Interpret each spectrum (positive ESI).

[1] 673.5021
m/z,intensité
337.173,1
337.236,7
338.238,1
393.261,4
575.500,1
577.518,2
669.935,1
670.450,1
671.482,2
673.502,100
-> Best ion formula, uncertain: C39H70NaO7+. tR 10.0 min.
Peak assignments: m/z 673.502 C39H70NaO7+ precursor; m/z 575.500 C35H68NaO4+ loss of C4H2O3; m/z 393.261 C21H38NaO5+; m/z 337.236 C18H34NaO4+

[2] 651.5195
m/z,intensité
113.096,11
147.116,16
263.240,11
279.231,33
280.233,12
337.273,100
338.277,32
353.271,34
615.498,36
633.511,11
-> Best ion formula, uncertain: C39H71O7+. tR 10.1 min.
Peak assignments: m/z 633.511 C39H69O6+ loss of H2O; m/z 615.498 C39H67O5+ loss of 2 H2O; m/z 337.273 C21H37O3+; m/z 279.231 C18H31O2+; m/z 113.096 C7H13O+

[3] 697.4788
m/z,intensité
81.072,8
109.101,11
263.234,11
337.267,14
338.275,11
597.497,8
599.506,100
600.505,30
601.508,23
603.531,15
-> Likely formula C39H69O8P ([M+H]+, ion C39H70O8P+). Class: Glycerophospholipids. This scan alone may not settle the call. tR 9.5 min.
Candidates for C39H69O8P [M+H]+, with the chance of each: CCC=CCC=CCC=CCCCCCCCC(=O)OC(COC(=O)CCCCCCCC=CCCCCCC)COP(=O)(O)OCC, p=12%; CCC=CCC=CCC=CCCCCCCCCCC(=O)OC(COC(=O)CCCCCCCC=CCCCC)COP(=O)(O)OCC, p=6%; CCCC=CCC=CCCCCCCCC(=O)OCC(COP(=O)(O)OCC)OC(=O)CCCCCCCC=CCC=CCCCCC, p=4%; CCC=CCC=CCC=CCCCCCC(=O)OC(COC(=O)CCCCCCCC=CCCCCCCCC)COP(=O)(O)OCC, p=3%; none of these, p=75%
Peak assignments: m/z 599.506 C39H67O4+ loss of H3PO4; m/z 109.101 C8H13+

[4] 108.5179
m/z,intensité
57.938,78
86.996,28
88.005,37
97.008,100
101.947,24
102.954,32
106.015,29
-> Likely inorganic or metal-containing ion. This scan alone may not settle the call. tR 13.2 min.

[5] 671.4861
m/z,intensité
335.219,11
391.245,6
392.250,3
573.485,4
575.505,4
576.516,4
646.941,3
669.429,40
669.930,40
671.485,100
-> Best ion formula, uncertain: C39H68NaO7+. This scan alone may not settle the call. tR 9.8 min.

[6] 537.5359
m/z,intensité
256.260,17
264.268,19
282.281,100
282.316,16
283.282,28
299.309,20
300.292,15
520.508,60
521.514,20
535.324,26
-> Likely formula C34H68N2O2 ([M+H]+, ion C34H69N2O2+). tR 11.1 min.

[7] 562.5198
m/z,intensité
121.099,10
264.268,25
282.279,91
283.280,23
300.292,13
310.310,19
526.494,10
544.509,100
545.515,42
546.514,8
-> A weak lead: Cer 36:3;O2, C36H67NO3, [M+H]+. tR 10.8 min.
Peak assignments: m/z 545.515 C36H67NO2+•; m/z 544.509 C36H66NO2+ loss of H2O; m/z 310.310 C20H40NO+; m/z 282.279 C18H36NO+; m/z 264.268 C18H34N+

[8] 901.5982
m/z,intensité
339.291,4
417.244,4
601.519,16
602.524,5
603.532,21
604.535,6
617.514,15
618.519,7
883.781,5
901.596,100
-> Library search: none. Formula: undetermined. tR 11.1 min.

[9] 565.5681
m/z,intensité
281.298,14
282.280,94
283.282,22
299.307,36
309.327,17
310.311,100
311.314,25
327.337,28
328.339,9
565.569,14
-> Tentatively N-[2-(hexadecanoylamino)ethyl]octadecanamide, CCCCCCCCCCCCCCCCCC(=O)NCCNC(=O)CCCCCCCCCCCCCCC or a related isomer (C36H72N2O2, [M+H]+). tR 13.0 min.
Candidates for C36H72N2O2 [M+H]+, with the chance of each: N-[2-(hexadecanoylamino)ethyl]octadecanamide, CCCCCCCCCCCCCCCCCC(=O)NCCNC(=O)CCCCCCCCCCCCCCC, p=56%; none of these, p=44%
Peak assignments: m/z 565.569 C36H73N2O2+ precursor; m/z 327.337 C20H43N2O+; m/z 310.311 C20H40NO+; m/z 309.327 C20H41N2+; m/z 299.307 C18H39N2O+; m/z 282.280 C18H36NO+

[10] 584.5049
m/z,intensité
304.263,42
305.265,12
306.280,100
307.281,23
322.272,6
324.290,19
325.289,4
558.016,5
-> Likely formula C38H65NO3 ([M+H]+, ion C38H66NO3+). tR 11.0 min.
Candidates for C38H65NO3 [M+H]+, with the chance of each: CCC=CCC=CCC=CCCCCCCCC(=O)NCCOC(=O)CCCCCCCC=CCC=CCCCCC (in silico), p=11%; none of these, p=89%
Peak assignments: m/z 325.289 C24H37+; m/z 324.290 C20H38NO2+; m/z 306.280 C20H36NO+; m/z 304.263 C20H34NO+

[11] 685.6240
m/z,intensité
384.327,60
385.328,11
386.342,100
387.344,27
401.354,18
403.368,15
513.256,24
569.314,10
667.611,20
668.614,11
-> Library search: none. Formula candidates: C44H81N2O3+, score 0.86. The first would be C44H80N2O3 as [M+H]+. Assuming C44H81N2O3+: peaks explained: 403.368 C26H47N2O+, 401.354 C26H45N2O+, 386.342 C26H44NO+, 384.327 C26H42NO+. tR 11.1 min.

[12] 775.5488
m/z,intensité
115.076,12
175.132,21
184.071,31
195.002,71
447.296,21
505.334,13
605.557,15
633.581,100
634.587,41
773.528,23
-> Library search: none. Formula: undetermined. By mass alone: 115.076 C6H11O2+. tR 10.2 min.

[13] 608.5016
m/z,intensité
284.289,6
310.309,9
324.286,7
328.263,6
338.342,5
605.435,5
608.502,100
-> Composition C38H67NNaO3+; not identified further. Another ion of the same compound would help confirm this. tR 11.4 min.

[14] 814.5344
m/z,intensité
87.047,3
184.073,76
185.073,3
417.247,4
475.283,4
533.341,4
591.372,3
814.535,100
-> Composition C47H77NO8P+; not identified further. Class: Glycerophospholipids. This scan alone may not settle the call. tR 10.6 min.
Peak assignments: m/z 814.535 C47H77NO8P+ precursor; m/z 533.341 C31H50O5P+; m/z 475.283 C24H44O7P+; m/z 184.073 C5H15NO4P+

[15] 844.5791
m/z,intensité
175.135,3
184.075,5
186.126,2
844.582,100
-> Best ion formula, uncertain: C47H84NNaO8P+. Another ion of the same compound would help confirm this. tR 10.6 min.
Peak assignments: m/z 844.582 C47H84NNaO8P+ precursor; m/z 186.126 C11H17NNa+; m/z 184.075 C12H10NO+

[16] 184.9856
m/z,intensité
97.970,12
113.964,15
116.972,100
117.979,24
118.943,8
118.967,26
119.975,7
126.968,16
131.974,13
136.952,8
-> Likely inorganic or metal-containing ion. tR 13.3 min.

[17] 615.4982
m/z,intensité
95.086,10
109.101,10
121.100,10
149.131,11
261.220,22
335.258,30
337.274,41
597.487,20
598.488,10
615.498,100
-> Likely formula C39H66O5 ([M+H]+, ion C39H67O5+). This scan alone may not settle the call. tR 10.0 min.
Peak assignments: m/z 615.498 C39H67O5+ precursor; m/z 597.487 C39H65O4+ loss of H2O; m/z 337.274 C21H37O3+; m/z 335.258 C21H35O3+; m/z 109.101 C8H13+; m/z 95.086 C7H11+

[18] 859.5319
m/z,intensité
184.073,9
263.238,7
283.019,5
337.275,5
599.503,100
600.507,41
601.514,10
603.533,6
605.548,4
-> A weak lead: PI 36:4, C45H79O13P, [M+H]+. tR 9.4 min.
Peak assignments: m/z 599.503 C39H67O4+; m/z 337.275 C21H37O3+; m/z 263.238 C18H31O+

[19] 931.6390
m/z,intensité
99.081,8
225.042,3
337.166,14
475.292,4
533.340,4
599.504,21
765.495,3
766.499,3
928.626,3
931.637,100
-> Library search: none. Formula: undetermined. By mass alone: 99.081 C6H11O+. tR 11.2 min.

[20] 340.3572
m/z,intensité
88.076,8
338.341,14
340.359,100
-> Likely formula C22H45NO ([M+H]+, ion C22H46NO+). tR 10.0 min.

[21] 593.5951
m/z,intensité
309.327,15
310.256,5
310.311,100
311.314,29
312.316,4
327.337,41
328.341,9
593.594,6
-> Likely CCCCCCCCCCCCCCCCCC(=O)NCCNC(=O)CCCCCCCCCCCCCCCCC or a close isomer (C38H76N2O2, [M+H]+). tR 11.8 min.
Candidates for C38H76N2O2 [M+H]+, with the chance of each: CCCCCCCCCCCCCCCCCC(=O)NCCNC(=O)CCCCCCCCCCCCCCCCC, p=75%; none of these, p=25%
Peak assignments: m/z 593.594 C38H77N2O2+ precursor; m/z 327.337 C20H43N2O+; m/z 310.311 C20H40NO+; m/z 309.327 C20H41N2+

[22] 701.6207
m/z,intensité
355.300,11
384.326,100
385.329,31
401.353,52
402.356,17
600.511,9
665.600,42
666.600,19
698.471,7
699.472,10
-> Best ion formula, uncertain: C44H81N2O4+. tR 9.6 min.
Candidates for C44H80N2O4 [M+H]+, with the chance of each: CCCCCCC(O)CCCCCCCCCCC(=O)NCc1cccc(CNC(=O)CCCCCCCCCCC(O)CCCCCC)c1, p=28%; CCCCCCC(O)CCCCCCCCCCC(=O)NCc1ccc(CNC(=O)CCCCCCCCCCC(O)CCCCCC)cc1, p=17%; CCCCCCCC(O)CCCCCCCCCC(=O)NCc1cccc(CNC(=O)CCCCCCCCCC(O)CCCCCCC)c1, p=3%; none of these, p=52%
Peak assignments: m/z 665.600 C44H77N2O2+ loss of 2 H2O; m/z 401.353 C26H45N2O+; m/z 384.326 C26H42NO+; m/z 355.300 C25H39O+

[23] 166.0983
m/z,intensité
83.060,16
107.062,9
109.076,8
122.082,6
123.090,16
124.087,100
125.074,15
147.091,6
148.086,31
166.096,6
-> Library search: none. Formula: undetermined. Neutral losses: C2H2O to 124.087. By mass alone: 124.087 C6H10N3+, 109.076 C6H9N2+, 83.060 C4H7N2+. tR 13.1 min.

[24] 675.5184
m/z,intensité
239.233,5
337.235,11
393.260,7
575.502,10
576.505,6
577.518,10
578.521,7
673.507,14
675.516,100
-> Composition C39H72NaO7+; not identified further. tR 10.4 min.

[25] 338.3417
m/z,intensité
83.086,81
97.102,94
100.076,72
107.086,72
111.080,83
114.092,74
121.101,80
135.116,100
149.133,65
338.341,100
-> Composition C22H44NO+; not identified further. Class: Fatty Acyls. tR 9.8 min.
Peak assignments: m/z 338.341 C22H44NO+ precursor; m/z 149.133 C11H17+ loss of C11H27NO; m/z 121.101 C9H13+; m/z 114.092 C6H12NO+; m/z 111.080 C7H11O+; m/z 107.086 C8H11+; m/z 100.076 C5H10NO+; m/z 97.102 C7H13+; m/z 83.086 C6H11+

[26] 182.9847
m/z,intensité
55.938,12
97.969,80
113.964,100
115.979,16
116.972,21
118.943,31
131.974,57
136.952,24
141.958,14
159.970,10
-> Likely inorganic or metal-containing ion. tR 13.5 min.

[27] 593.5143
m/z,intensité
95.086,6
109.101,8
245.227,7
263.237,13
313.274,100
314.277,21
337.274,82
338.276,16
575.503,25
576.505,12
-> Best ion formula, uncertain: C37H69O5+. tR 10.6 min.
Peak assignments: m/z 575.503 C37H67O4+ loss of H2O; m/z 337.274 C21H37O3+; m/z 313.274 C19H37O3+; m/z 263.237 C18H31O+; m/z 245.227 C18H29+; m/z 109.101 C8H13+; m/z 95.086 C7H11+

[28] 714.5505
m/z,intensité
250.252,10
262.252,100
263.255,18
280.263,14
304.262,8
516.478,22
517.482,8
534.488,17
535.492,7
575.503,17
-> A weak lead: HexCer 34:2;O3, C40H75NO9, [M+H]+. tR 10.0 min.
Peak assignments: m/z 575.503 C37H67O4+ loss of C3H9NO5; m/z 534.488 C34H64NO3+ loss of C6H12O6; m/z 516.478 C34H62NO2+ loss of C6H14O7; m/z 280.263 C18H34NO+; m/z 262.252 C18H32N+

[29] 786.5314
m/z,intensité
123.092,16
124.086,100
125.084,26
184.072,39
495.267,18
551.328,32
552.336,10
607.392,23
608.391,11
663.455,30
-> Best ion formula, uncertain: C42H77NO10P+. This scan alone may not settle the call. Much of the strong signal is not assigned to this ion. tR 11.8 min.

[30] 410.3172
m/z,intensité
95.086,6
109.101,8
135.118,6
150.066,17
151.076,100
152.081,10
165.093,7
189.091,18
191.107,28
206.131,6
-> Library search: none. Formula: undetermined. By mass alone: 151.076 C9H11O2+, 95.086 C7H11+. tR 9.9 min.

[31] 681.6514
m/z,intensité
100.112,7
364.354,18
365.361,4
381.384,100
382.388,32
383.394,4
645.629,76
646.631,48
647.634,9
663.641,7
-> Tentatively CCCCCCC(O)CCCCCCCCCCC(=O)NCCCCCCNC(=O)CCCCCCCCCCC(O)CCCCCC or a related isomer (C42H84N2O4, [M+H]+). Class: Fatty Acyls. tR 9.7 min.
Candidates for C42H84N2O4 [M+H]+, with the chance of each: CCCCCCC(O)CCCCCCCCCCC(=O)NCCCCCCNC(=O)CCCCCCCCCCC(O)CCCCCC, p=51%; CCCCCCCCC(O)CCCCCCCCC(=O)NCCCCCCNC(=O)CCCCCCCCC(O)CCCCCCCC, p=4%; none of these, p=45%
Peak assignments: m/z 663.641 C42H83N2O3+ loss of H2O; m/z 645.629 C42H81N2O2+ loss of 2 H2O; m/z 381.384 C24H49N2O+; m/z 100.112 C6H14N+

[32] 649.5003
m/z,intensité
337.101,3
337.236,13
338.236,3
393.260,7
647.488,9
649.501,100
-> Best ion formula, uncertain: C37H70NaO7+. tR 10.4 min.
Peak assignments: m/z 649.501 C37H70NaO7+ precursor; m/z 393.260 C21H38NaO5+; m/z 337.236 C18H34NaO4+

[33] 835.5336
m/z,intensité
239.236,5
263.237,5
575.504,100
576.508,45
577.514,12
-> A weak lead: PI 34:2, C43H79O13P, [M+H]+. tR 13.2 min.
Peak assignments: m/z 575.504 C37H67O4+; m/z 263.237 C18H31O+

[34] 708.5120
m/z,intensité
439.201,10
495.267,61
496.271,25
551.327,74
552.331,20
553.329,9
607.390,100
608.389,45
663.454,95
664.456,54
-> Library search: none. Formula candidates: C44H71NO4P+, score 0.10. Neutral losses: C2H7N to 663.454. tR 11.8 min.

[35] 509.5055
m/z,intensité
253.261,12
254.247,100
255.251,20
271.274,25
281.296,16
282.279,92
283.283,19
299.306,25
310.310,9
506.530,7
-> Likely formula C32H64N2O2 ([M+H]+, ion C32H65N2O2+). tR 11.2 min.
Candidates for C32H64N2O2 [M+H]+, with the chance of each: N-[2-(tetradecanoylamino)ethyl]hexadecanamide, CCCCCCCCCCCCCCCC(=O)NCCNC(=O)CCCCCCCCCCCCC, p=50%; none of these, p=50%
Peak assignments: m/z 310.310 C20H40NO+ loss of C12H25NO; m/z 299.306 C18H39N2O+; m/z 282.279 C18H36NO+; m/z 281.296 C18H37N2+; m/z 271.274 C16H35N2O+

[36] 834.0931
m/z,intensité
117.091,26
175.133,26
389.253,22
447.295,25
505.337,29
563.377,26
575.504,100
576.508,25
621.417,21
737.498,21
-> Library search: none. Formula: undetermined. By mass alone: 117.091 C6H13O2+. tR 10.5 min.

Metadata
Source given for the study: food metagenome
Acquired on: maXis
Preparation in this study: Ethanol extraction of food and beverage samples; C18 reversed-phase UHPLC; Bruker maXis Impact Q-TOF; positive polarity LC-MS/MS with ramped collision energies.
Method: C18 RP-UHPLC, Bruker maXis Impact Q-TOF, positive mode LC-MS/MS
Material: food and beverage
Extract: ethanol
Study: Global Foodomics dataset 3500
